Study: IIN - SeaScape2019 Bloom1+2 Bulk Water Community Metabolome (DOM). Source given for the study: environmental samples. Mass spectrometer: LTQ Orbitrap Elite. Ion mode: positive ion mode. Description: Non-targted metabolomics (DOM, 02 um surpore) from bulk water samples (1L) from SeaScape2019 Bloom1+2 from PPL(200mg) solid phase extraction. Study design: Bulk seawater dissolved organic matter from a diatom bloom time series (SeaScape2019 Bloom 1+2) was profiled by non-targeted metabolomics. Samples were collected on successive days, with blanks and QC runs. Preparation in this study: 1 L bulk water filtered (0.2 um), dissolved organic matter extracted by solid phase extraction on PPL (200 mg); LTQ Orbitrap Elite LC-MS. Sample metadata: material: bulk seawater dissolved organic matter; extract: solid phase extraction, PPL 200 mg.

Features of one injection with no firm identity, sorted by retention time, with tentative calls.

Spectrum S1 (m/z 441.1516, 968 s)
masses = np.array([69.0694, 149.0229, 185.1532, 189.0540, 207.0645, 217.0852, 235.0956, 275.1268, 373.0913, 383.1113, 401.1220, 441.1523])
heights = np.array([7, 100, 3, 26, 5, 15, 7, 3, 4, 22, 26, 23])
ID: Tentatively pharacine, O=C1OCCCCOC(=O)c2ccc(cc2)C(=O)OCCCCOC(=O)c2ccc1cc2 or a related isomer (C24H24O8, [M+H]+). Class: Benzene and substituted derivatives.
Peaks: 69.0694 C5H9+ | 149.0229 C8H5O3+ | 189.0540 C11H9O3+ | 207.0645 C11H11O4+ | 217.0852 C13H13O3+ | 235.0956 C13H15O4+ | 383.1113 C21H19O7+ (C3H6O lost) | 401.1220 C21H21O8+ (C3H4 lost) | 441.1523 C24H25O8+ (precursor)

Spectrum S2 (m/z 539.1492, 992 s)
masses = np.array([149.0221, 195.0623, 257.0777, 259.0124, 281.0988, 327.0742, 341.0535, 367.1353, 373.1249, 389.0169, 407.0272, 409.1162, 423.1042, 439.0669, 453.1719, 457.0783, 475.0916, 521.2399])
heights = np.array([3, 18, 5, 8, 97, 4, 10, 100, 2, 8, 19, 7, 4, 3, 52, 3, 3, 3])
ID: The ion is C26H28NaO11+. This ion alone may not settle the call.

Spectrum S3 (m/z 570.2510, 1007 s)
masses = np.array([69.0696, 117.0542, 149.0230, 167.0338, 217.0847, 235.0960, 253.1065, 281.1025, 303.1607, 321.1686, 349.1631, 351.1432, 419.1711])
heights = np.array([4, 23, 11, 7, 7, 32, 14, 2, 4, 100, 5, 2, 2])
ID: Ion C27H40NO12+, likely [M+NH4]+ of C27H36O12; structure open.
Peaks: 117.0542 C5H9O3+ | 149.0230 C8H5O3+ | 167.0338 C8H7O4+ | 217.0847 C13H13O3+ | 235.0960 C13H15O4+ | 253.1065 C13H17O5+ | 321.1686 C18H25O5+ | 349.1631 C19H25O6+

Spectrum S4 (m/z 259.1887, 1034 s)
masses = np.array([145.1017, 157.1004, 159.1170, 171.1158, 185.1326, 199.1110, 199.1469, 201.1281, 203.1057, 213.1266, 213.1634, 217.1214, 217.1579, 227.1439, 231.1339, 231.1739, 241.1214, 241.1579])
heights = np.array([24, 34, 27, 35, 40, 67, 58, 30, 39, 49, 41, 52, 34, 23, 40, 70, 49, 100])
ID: Unassigned.

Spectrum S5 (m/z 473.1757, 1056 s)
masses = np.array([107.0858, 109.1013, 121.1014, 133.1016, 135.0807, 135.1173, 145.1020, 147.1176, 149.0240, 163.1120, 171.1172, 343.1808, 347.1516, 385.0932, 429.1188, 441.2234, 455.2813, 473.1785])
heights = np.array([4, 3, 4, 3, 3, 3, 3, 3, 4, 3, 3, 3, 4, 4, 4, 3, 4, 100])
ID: The ion is C23H30NaO9+. This ion alone may not settle the call.

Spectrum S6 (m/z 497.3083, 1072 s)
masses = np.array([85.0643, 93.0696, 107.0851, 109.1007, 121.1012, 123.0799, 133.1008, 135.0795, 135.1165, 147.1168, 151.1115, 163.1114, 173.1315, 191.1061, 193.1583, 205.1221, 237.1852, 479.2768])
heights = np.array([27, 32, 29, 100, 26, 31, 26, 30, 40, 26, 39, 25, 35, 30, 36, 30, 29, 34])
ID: Best ion formula, uncertain: C27H45O8+.
Peaks: 85.0643 C5H9O+ | 93.0696 C7H9+ | 107.0851 C8H11+ | 109.1007 C8H13+ | 121.1012 C9H13+ | 123.0799 C8H11O+ | 133.1008 C10H13+ | 135.0795 C9H11O+ | 135.1165 C10H15+ | 147.1168 C11H15+ | 151.1115 C10H15O+ | 163.1114 C11H15O+ | 173.1315 C13H17+ | 191.1061 C12H15O2+ | 193.1583 C13H21O+ | 205.1221 C13H17O2+

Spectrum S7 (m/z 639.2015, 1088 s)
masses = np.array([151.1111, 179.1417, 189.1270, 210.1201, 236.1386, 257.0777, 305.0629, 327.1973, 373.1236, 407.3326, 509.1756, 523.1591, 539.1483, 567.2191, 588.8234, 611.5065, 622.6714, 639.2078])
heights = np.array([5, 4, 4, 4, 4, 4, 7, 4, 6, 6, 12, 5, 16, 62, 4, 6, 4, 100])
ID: Small ions: 151.1111 C10H15O+.

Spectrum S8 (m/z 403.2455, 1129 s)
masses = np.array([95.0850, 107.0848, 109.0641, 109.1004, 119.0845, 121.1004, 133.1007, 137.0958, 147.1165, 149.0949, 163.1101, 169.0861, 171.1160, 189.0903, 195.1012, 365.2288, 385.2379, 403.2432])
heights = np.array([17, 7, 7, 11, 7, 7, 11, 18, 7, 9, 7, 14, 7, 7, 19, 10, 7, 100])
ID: Small ions: 171.1160 C13H15+, 147.1165 C11H15+, 137.0958 C9H13O+, 133.1007 C10H13+, 121.1004 C9H13+, 109.1004 C8H13+, 109.0641 C7H9O+, 107.0848 C8H11+, 95.0850 C7H11+. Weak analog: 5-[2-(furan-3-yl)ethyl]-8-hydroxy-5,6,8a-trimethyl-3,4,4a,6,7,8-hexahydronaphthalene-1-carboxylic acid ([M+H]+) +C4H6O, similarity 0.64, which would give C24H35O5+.

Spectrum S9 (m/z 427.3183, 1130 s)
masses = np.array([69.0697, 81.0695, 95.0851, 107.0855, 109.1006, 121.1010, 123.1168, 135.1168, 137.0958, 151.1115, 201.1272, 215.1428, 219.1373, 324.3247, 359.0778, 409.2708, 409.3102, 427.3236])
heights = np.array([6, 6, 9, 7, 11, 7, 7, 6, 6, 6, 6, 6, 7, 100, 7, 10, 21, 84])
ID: Small ions: 151.1115 C10H15O+, 137.0958 C9H13O+, 135.1168 C10H15+, 123.1168 C9H15+, 121.1010 C9H13+, 109.1006 C8H13+, 107.0855 C8H11+, 95.0851 C7H11+, 81.0695 C6H9+, 69.0697 C5H9+.

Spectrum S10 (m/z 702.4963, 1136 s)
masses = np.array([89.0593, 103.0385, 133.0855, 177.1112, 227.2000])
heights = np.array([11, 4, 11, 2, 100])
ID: [M+NH4]+ of C34H68O13; probably CCCCCCCCCCCC(=O)OCCOCCOCCOCCOCCOCCOCCOCCOCCOCCOCCO or a near isomer. Class: Fatty Acyls.
Ranked candidates for C34H68O13 [M+NH4]+: 0.75 CCCCCCCCCCCC(=O)OCCOCCOCCOCCOCCOCCOCCOCCOCCOCCOCCO | 0.25 something else
Peaks: 89.0593 C4H9O2+ | 133.0855 C6H13O3+ | 227.2000 C14H27O2+

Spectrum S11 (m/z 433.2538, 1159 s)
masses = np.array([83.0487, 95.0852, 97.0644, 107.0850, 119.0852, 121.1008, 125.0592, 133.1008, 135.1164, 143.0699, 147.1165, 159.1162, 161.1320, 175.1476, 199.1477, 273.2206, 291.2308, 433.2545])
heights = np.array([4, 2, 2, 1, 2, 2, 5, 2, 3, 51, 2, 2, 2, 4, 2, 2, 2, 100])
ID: Best ion formula, uncertain: C23H38NaO6+. This ion alone may not settle the call.
Peaks: 83.0487 C5H7O+ | 95.0852 C7H11+ | 121.1008 C9H13+ | 125.0592 C7H9O2+ | 135.1164 C10H15+ | 143.0699 C7H11O3+ | 175.1476 C13H19+ | 433.2545 C23H38NaO6+ (precursor)

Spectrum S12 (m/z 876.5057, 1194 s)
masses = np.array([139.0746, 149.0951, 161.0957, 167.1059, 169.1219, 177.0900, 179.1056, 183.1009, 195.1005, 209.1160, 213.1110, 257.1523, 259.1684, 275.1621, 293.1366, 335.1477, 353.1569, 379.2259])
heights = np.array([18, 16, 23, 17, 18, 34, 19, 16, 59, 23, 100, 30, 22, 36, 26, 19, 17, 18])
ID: [M+NH4]+ of C47H70O14; probably pectenotoxin 2, CC1=CC(C)CC2(C)CCC(O2)C23CCC(C)(CC(O2)C2OC(C)(CC2=O)C(O)C2CCC4(CCCC(O4)C(C)C(=O)OC4CC(C5(O)OCCC(C)C5O)OC4C=C1)O2)O3 or a near isomer. Class: Macrolides and analogues.
Ranked candidates for C47H70O14 [M+NH4]+: 0.23 pectenotoxin 2, CC1=CC(C)CC2(C)CCC(O2)C23CCC(C)(CC(O2)C2OC(C)(CC2=O)C(O)C2CCC4(CCCC(O4)C(C)C(=O)OC4CC(C5(O)OCCC(C)C5O)OC4C=C1)O2)O3 | 0.10 CC1=CC(C)CC2(C)CCC(O2)C23CCC(C)(CC(O2)C2OC(C)(CC2=O)C2OC4(CCCC(O4)C(C)C(=O)OC4CC(C5(O)OCCC(C)C5O)OC4C=C1)CCC2O)O3 | 0.67 something else
Peaks: 139.0746 C8H11O2+ | 149.0951 C10H13O+ | 161.0957 C11H13O+ | 167.1059 C10H15O2+ | 169.1219 C10H17O2+ | 177.0900 C11H13O2+ | 179.1056 C11H15O2+ | 183.1009 C10H15O3+ | 195.1005 C11H15O3+ | 209.1160 C12H17O3+ | 213.1110 C11H17O4+ | 257.1523 C17H21O2+ | 259.1684 C17H23O2+ | 293.1366 C16H21O5+ | 335.1477 C18H23O6+ | 379.2259 C25H31O3+

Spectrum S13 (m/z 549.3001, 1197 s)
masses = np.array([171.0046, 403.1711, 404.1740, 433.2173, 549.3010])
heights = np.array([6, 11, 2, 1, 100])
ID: Ion C28H46NaO9+, likely [M+Na]+ of C28H46O9; structure open. Class: Benzene and substituted derivatives.
Peaks: 403.1711 C20H28NaO7+ (C8H18O2 lost) | 433.2173 C22H34NaO7+ (C6H12O2 lost) | 549.3010 C28H46NaO9+ (precursor)

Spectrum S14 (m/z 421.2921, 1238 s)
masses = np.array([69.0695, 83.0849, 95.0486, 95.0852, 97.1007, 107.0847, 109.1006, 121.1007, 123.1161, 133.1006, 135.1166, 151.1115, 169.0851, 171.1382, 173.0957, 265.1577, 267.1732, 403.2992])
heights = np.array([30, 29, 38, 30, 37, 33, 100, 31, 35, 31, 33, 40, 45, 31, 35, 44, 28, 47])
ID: The ion is C25H41O5+. This scan alone may not settle the call.
Peaks: 69.0695 C5H9+ | 83.0849 C6H11+ | 95.0486 C6H7O+ | 95.0852 C7H11+ | 97.1007 C7H13+ | 107.0847 C8H11+ | 109.1006 C8H13+ | 121.1007 C9H13+ | 123.1161 C9H15+ | 133.1006 C10H13+ | 135.1166 C10H15+ | 151.1115 C10H15O+ | 169.0851 C9H13O3+ | 171.1382 C10H19O2+ | 173.0957 C12H13O+

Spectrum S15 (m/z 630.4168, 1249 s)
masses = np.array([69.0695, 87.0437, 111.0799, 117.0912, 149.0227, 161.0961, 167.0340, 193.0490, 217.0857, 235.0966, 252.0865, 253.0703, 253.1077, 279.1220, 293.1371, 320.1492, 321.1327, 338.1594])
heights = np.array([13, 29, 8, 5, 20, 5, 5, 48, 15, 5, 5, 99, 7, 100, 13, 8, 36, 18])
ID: Small ions: 111.0799 C7H11O+, 87.0437 C4H7O2+, 69.0695 C5H9+.

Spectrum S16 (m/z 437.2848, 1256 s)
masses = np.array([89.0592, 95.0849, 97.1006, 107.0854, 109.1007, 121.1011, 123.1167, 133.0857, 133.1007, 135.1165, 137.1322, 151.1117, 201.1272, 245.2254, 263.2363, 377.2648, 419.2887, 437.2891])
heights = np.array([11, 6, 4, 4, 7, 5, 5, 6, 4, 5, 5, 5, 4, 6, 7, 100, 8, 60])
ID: Losses from the precursor: C2H4O2 to 377.2648. Small ions: 151.1117 C10H15O+, 133.0857 C6H13O3+, 121.1011 C9H13+, 109.1007 C8H13+, 95.0849 C7H11+, 89.0592 C4H9O2+. Ranked ion formulas (unconfirmed): C23H42NaO6+ (95% of fragment height).

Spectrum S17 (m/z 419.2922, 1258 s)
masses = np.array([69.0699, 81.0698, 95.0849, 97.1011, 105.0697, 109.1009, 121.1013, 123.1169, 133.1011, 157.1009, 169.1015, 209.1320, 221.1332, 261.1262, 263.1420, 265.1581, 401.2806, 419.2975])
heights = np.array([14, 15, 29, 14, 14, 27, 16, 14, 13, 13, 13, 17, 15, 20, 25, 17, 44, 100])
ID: Small ions: 157.1009 C12H13+, 133.1011 C10H13+, 123.1169 C9H15+, 121.1013 C9H13+, 109.1009 C8H13+, 105.0697 C8H9+, 97.1011 C7H13+, 95.0849 C7H11+, 81.0698 C6H9+, 69.0699 C5H9+.

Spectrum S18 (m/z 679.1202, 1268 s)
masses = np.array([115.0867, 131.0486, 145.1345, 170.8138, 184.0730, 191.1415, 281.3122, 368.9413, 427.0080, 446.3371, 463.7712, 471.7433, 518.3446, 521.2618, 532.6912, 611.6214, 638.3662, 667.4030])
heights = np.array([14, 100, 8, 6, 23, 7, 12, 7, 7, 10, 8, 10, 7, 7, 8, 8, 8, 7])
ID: Small ions: 115.0867 C5H11N2O+.

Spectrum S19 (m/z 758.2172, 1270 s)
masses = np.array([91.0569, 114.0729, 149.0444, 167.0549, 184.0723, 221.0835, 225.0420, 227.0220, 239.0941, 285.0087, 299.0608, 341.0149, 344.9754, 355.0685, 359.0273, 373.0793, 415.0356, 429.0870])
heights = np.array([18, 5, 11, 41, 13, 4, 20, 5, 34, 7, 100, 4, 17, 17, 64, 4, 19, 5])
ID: Likely siloxane background ion.

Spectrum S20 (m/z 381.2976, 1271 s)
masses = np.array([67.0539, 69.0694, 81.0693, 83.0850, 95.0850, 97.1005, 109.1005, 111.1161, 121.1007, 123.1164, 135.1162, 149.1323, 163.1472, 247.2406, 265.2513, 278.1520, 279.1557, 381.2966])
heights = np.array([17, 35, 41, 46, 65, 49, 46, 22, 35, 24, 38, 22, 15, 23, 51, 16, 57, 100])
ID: Best ion formula, uncertain: C23H41O4+.
Peaks: 67.0539 C5H7+ | 69.0694 C5H9+ | 81.0693 C6H9+ | 83.0850 C6H11+ | 95.0850 C7H11+ | 97.1005 C7H13+ | 109.1005 C8H13+ | 111.1161 C8H15+ | 121.1007 C9H13+ | 123.1164 C9H15+ | 135.1162 C10H15+ | 149.1323 C11H17+ | 163.1472 C12H19+ | 247.2406 C18H31+ (C5H10O4 lost) | 265.2513 C18H33O+ (C5H8O3 lost) | 381.2966 C23H41O4+ (precursor)

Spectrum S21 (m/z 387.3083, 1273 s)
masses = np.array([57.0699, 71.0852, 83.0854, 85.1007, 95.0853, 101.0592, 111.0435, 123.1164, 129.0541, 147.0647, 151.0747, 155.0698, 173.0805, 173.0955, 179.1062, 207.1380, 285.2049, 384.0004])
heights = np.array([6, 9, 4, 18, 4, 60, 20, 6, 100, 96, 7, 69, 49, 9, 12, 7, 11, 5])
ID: Best ion formula, uncertain: C22H43O5+. Class: Fatty Acyls.
Peaks: 57.0699 C4H9+ | 71.0852 C5H11+ | 83.0854 C6H11+ | 85.1007 C6H13+ | 101.0592 C5H9O2+ | 111.0435 C6H7O2+ | 123.1164 C9H15+ | 129.0541 C6H9O3+ | 147.0647 C6H11O4+ | 151.0747 C9H11O2+ | 155.0698 C8H11O3+ | 173.0805 C8H13O4+ | 173.0955 C12H13O+ | 179.1062 C11H15O2+ | 207.1380 C13H19O2+ (C9H24O3 lost) | 285.2049 C16H29O4+ (C6H14O lost)

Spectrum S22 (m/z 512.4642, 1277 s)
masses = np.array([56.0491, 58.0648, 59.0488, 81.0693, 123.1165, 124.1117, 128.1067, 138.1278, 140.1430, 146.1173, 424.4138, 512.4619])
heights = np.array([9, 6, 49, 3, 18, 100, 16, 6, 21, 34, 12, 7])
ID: Best ion formula, uncertain: C31H62NO4+.
Peaks: 56.0491 C3H6N+ | 58.0648 C3H8N+ | 59.0488 C3H7O+ | 123.1165 C9H15+ | 124.1117 C8H14N+ | 128.1067 C7H14NO+ | 138.1278 C9H16N+ | 140.1430 C9H18N+ | 146.1173 C7H16NO2+ | 424.4138 C27H54NO2+ (C4H8O2 lost) | 512.4619 C31H62NO4+ (precursor)

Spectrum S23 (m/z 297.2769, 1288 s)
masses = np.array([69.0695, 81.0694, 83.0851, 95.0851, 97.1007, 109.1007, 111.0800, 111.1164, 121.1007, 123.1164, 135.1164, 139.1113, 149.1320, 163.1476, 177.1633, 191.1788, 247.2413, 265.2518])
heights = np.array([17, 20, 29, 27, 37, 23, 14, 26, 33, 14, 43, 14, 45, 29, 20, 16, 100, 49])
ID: Ion C19H37O2+, likely [M+H]+ of C19H36O2; structure open. Class: Fatty Acyls.
Peaks: 69.0695 C5H9+ | 81.0694 C6H9+ | 83.0851 C6H11+ | 95.0851 C7H11+ | 97.1007 C7H13+ | 109.1007 C8H13+ (C11H24O2 lost) | 111.0800 C7H11O+ (C12H26O lost) | 111.1164 C8H15+ (C11H22O2 lost) | 121.1007 C9H13+ (C10H24O2 lost) | 123.1164 C9H15+ (C10H22O2 lost) | 135.1164 C10H15+ (C9H22O2 lost) | 139.1113 C9H15O+ (C10H22O lost) | 149.1320 C11H17+ (C8H20O2 lost) | 163.1476 C12H19+ (C7H18O2 lost) | 247.2413 C18H31+ (CH6O2 lost) | 265.2518 C18H33O+ (CH4O lost)

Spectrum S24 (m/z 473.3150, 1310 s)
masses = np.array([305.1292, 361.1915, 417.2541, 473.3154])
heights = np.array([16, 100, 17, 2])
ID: Best ion formula, uncertain: C29H46O3P+. Class: Benzene and substituted derivatives.
Ranked candidates for C29H45O3P [M+H]+: 0.30 CC(C)(C)c1ccc(OP(C)(=O)Oc2ccc(C(C)(C)C)cc2C(C)(C)C)c(C(C)(C)C)c1 | 0.11 bis(2,4-ditert-butylphenyl) methyl phosphite, COP(Oc1ccc(C(C)(C)C)cc1C(C)(C)C)Oc1ccc(C(C)(C)C)cc1C(C)(C)C | 0.04 Cc1cc(C(C)(C)C)c(OP(O)Oc2ccc(C(C)(C)C)cc2C(C)(C)C)c(C(C)(C)C)c1 | 0.03 Cc1cc(C(C)(C)C)cc(C(C)(C)C)c1OP(O)Oc1ccc(C(C)(C)C)cc1C(C)(C)C | 0.52 something else
Peaks: 305.1292 C17H22O3P+ (C12H24 lost) | 361.1915 C21H30O3P+ (C8H16 lost) | 417.2541 C25H38O3P+ (C4H8 lost) | 473.3154 C29H46O3P+ (precursor)

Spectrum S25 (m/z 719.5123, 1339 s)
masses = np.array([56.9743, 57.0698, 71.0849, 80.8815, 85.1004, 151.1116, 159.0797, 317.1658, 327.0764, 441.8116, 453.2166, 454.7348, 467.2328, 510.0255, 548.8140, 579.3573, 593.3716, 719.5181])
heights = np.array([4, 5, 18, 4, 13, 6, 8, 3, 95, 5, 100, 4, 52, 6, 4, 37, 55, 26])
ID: Ion C46H72O4P+, likely [M+H]+ of C46H71O4P; structure open.
Peaks: 57.0698 C4H9+ | 71.0849 C5H11+ | 85.1004 C6H13+ | 151.1116 C10H15O+ | 159.0797 C11H11O+ | 327.0764 C18H16O4P+ | 453.2166 C27H34O4P+ | 467.2328 C28H36O4P+ | 579.3573 C36H52O4P+ (C10H20 lost) | 593.3716 C37H54O4P+ (C9H18 lost) | 719.5181 C46H72O4P+ (precursor)
